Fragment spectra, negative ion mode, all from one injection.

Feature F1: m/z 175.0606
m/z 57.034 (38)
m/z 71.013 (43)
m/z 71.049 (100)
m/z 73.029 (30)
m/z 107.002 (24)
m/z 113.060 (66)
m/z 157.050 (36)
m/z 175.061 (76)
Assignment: Ion formula C7H11O5-; adduct and structure open. A better scan would help confirm this. Elutes at 1.2 min. Energy setting: 57.
Peaks:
- 175.061: C7H11O5- (precursor)
- 157.050: C7H9O4- (H2O lost)
- 113.060: C6H9O2- (CH2O3 lost)
- 73.029: C3H5O2-
- 71.049: C4H7O-
- 71.013: C3H3O2-
- 57.034: C3H5O-

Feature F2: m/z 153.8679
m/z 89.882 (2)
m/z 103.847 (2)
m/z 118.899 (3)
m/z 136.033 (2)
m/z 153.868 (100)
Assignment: Reads as inorganic or metal-containing ion. Elutes at 2.2 min. Energy setting: 57.

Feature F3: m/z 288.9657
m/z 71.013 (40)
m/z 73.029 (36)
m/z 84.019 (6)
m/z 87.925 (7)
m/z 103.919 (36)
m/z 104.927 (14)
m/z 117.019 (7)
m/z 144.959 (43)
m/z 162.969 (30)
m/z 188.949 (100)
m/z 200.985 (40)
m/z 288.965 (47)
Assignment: Reads as inorganic or metal-containing ion. Elutes at 1.0 min. Energy setting: 57.

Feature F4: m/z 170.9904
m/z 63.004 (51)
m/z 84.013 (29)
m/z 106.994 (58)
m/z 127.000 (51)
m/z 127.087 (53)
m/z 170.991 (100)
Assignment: Ion C4H2F3O4-, likely [M-H]- of C4H3F3O4; structure open. Likely class: Carboxylic acids and derivatives. A better scan would help confirm this. Elutes at 2.7 min. Energy setting: 57.
Candidates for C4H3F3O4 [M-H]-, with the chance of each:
- 2-(trifluoromethyl)propanedioic acid, O=C(O)C(C(=O)O)C(F)(F)F (0.18)
- 2,2,3-trifluorobutanedioic acid, O=C(O)C(F)C(F)(F)C(=O)O (0.12)
- none of these (0.70)
Peaks:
- 170.991: C4H2F3O4- (precursor)
- 127.000: C3H2F3O2- (CO2 lost)
- 106.994: C3HF2O2- (CHFO2 lost)
- 63.004: C2HF2-

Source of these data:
Mass spectrometer: Thermo Q Exactive HF hybrid Orbitrap
Run type: pooled QC
Run details: chromatography: HILIC; ACQUITY UPLC BEH Amide (150 x 2.1mm,1.7um); material: Media; sample source: bacterial growth media
Title: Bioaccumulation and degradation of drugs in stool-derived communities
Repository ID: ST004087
